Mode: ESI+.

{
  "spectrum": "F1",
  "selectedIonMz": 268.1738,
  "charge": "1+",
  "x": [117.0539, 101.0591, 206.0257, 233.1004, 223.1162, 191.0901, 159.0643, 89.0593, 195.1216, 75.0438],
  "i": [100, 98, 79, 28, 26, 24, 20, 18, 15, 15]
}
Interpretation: Likely formula C11H22O6 ([M+NH4]+, ion C11H26NO6+). Observed at 2.6 min.
Peaks:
75.0438 = C3H7O2+ (loss of C8H19NO4)
89.0593 = C4H9O2+ (loss of C7H17NO4)
101.0591 = C5H9O2+ (loss of C6H17NO4)
117.0539 = C5H9O3+ (loss of C6H17NO3)
191.0901 = C8H15O5+ (loss of C3H11NO)
195.1216 = C8H19O5+ (loss of C3H7NO)
223.1162 = C9H19O6+ (loss of C2H7N)

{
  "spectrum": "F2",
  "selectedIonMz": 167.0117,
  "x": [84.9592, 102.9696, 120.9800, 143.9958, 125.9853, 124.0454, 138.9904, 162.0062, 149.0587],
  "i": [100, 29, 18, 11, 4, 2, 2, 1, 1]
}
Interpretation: Likely inorganic or metal-containing ion. Observed at 2.5 min.

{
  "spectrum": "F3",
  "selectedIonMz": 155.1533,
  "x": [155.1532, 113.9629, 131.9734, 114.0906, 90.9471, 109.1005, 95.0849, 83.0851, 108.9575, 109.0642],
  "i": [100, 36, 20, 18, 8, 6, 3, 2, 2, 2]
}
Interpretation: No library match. No formula scored well. Small ions: 109.1005 C8H13+, 95.0849 C7H11+, 83.0851 C6H11+. Observed at 2.4 min.

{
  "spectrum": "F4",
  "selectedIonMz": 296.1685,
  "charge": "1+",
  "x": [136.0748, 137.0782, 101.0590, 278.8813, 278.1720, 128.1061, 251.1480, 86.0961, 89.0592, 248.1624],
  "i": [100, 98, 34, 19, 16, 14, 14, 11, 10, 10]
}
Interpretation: Best ion formula, uncertain: C12H26NO7+. This scan alone may not settle the call. Observed at 2.6 min.
Peaks:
89.0592 = C4H9O2+
101.0590 = C5H9O2+ (loss of C7H17NO5)
251.1480 = C11H23O6+ (loss of CH3NO)

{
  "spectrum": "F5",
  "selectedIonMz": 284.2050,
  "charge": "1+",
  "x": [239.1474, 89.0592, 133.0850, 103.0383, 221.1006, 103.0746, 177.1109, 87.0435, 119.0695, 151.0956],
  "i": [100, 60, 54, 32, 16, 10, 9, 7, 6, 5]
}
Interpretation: Likely formula C12H26O6 ([M+NH4]+, ion C12H30NO6+). Observed at 2.4 min.
Peaks:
87.0435 = C4H7O2+ (loss of C8H23NO4)
89.0592 = C4H9O2+ (loss of C8H21NO4)
103.0383 = C4H7O3+ (loss of C8H23NO3)
103.0746 = C5H11O2+ (loss of C7H19NO4)
119.0695 = C5H11O3+ (loss of C7H19NO3)
133.0850 = C6H13O3+ (loss of C6H17NO3)
151.0956 = C6H15O4+ (loss of C6H15NO2)
239.1474 = C10H23O6+ (loss of C2H7N)

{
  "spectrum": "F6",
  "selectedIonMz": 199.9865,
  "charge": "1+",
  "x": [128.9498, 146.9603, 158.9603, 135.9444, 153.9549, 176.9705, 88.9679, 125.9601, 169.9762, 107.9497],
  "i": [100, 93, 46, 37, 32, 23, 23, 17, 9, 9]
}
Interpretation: Likely inorganic or metal-containing ion. Observed at 2.4 min.

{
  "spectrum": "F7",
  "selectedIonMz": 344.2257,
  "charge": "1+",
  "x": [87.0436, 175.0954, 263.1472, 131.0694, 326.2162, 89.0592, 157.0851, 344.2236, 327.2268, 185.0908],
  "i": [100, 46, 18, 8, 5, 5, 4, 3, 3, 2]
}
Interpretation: Likely heptaethylene glycol, OCCOCCOCCOCCOCCOCCOCCO (C14H30O8, [M+NH4]+). Class: Organooxygen compounds. This scan alone may not settle the call. Observed at 2.5 min.
Peaks:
87.0436 = C4H7O2+
89.0592 = C4H9O2+ from *CCOCCO
131.0694 = C6H11O3+
175.0954 = C8H15O4+ (loss of C6H19NO4)
263.1472 = C12H23O6+ (loss of C2H11NO2)
326.2162 = C14H32NO7+ (loss of H2O)
344.2236 = precursor
Ranked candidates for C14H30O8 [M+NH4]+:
heptaethylene glycol, OCCOCCOCCOCCOCCOCCOCCO: 71%
other: 29%

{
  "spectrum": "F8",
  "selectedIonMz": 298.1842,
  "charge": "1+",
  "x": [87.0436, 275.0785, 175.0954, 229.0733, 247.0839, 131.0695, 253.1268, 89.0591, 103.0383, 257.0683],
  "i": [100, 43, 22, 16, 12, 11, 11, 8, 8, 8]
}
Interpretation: Likely formula C12H24O7 ([M+NH4]+, ion C12H28NO7+). This scan alone may not settle the call. Observed at 2.5 min.
Peaks:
87.0436 = C4H7O2+
89.0591 = C4H9O2+
103.0383 = C4H7O3+ (loss of C8H21NO4)
131.0695 = C6H11O3+ (loss of C6H17NO4)
253.1268 = C10H21O7+ (loss of C2H7N)
Ranked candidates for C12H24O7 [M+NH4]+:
CCOC(=O)COCCOCCOCCOCCO: 43%
other: 57%

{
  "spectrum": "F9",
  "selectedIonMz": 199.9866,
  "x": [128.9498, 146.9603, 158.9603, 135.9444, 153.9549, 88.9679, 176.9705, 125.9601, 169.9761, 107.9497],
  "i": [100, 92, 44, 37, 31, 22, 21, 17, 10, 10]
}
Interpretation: Likely inorganic or metal-containing ion. Observed at 2.5 min.

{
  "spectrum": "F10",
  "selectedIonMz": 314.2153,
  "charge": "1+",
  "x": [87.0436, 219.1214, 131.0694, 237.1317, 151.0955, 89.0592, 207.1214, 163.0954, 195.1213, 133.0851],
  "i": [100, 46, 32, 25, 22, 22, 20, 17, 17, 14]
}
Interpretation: Best ion formula, uncertain: C13H32NO7+. This spectrum alone may not be enough to confirm it. Observed at 2.4 min.
Peaks:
87.0436 = C4H7O2+
89.0592 = C4H9O2+
131.0694 = C6H11O3+ (loss of C7H21NO4)
133.0851 = C6H13O3+ (loss of C7H19NO4)
151.0955 = C6H15O4+ (loss of C7H17NO3)
163.0954 = C7H15O4+ (loss of C6H17NO3)
195.1213 = C8H19O5+ (loss of C5H13NO2)
219.1214 = C10H19O5+ (loss of C3H13NO2)
237.1317 = C10H21O6+ (loss of C3H11NO)
Ranked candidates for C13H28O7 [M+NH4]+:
hexaethylene glycol monomethyl ether, COCCOCCOCCOCCOCCOCCO: 21%
OCCCOCCOCCOCCOCCOCCO: 4%
other: 75%

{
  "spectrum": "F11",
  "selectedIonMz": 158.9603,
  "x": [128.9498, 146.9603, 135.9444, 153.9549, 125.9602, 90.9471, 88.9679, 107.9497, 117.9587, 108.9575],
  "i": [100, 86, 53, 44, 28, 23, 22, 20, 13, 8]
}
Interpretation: Likely inorganic or metal-containing ion. Observed at 2.5 min.

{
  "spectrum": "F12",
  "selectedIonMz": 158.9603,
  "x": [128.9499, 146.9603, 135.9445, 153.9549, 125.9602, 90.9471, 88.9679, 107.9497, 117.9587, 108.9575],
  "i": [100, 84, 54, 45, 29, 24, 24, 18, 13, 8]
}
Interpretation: Likely inorganic or metal-containing ion. Observed at 2.6 min.

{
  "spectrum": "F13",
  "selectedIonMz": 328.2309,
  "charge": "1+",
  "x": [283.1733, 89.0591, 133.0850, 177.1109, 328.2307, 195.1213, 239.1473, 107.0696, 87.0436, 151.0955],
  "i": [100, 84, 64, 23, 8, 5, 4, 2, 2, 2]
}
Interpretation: Tentatively CCOCCOCCOCCOCCOCCOCCO (C14H30O7, [M+NH4]+). Class: Organooxygen compounds. Observed at 2.6 min.
Peaks:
89.0591 = C4H9O2+
133.0850 = C6H13O3+ (loss of C8H21NO4)
177.1109 = C8H17O4+ (loss of C6H17NO3)
195.1213 = C8H19O5+ (loss of C6H15NO2)
239.1473 = C10H23O6+ (loss of C4H11NO)
283.1733 = C12H27O7+ (loss of C2H7N)
328.2307 = precursor
Ranked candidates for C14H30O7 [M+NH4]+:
CCOCCOCCOCCOCCOCCOCCO: 63%
other: 37%

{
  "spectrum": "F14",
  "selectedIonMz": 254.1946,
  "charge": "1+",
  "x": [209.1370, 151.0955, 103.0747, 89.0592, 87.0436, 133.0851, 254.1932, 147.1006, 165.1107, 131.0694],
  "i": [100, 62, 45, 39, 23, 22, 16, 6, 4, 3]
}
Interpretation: Likely formula C11H24O5 ([M+NH4]+, ion C11H28NO5+). Class: Organooxygen compounds. Observed at 2.6 min.
Peaks:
87.0436 = C4H7O2+ (loss of C7H21NO3)
89.0592 = C4H9O2+ (loss of C7H19NO3)
103.0747 = C5H11O2+ (loss of C6H17NO3)
133.0851 = C6H13O3+ (loss of C5H15NO2)
151.0955 = C6H15O4+ (loss of C5H13NO)
209.1370 = C9H21O5+ (loss of C2H7N)
254.1932 = precursor
Ranked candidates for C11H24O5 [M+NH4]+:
1-[2-[2-(2-ethoxyethoxy)ethoxy]ethoxy]-2-methoxyethane, CCOCCOCCOCCOCCOC: 21%
other: 79%

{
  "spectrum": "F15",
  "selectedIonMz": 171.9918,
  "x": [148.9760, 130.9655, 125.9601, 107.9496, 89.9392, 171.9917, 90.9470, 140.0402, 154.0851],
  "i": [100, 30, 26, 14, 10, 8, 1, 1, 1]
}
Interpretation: Likely inorganic or metal-containing ion. Observed at 2.5 min.

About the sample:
Source given for the study: environmental samples
Mass spectrometer: Q Exactive
Preparation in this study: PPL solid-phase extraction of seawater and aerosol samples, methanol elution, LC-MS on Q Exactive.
Sample metadata: time: bloom 2B; extract: PPL solid-phase extraction, methanol elution
Study: IIN - MART2018 Sea Spray Aerosol
Keywords: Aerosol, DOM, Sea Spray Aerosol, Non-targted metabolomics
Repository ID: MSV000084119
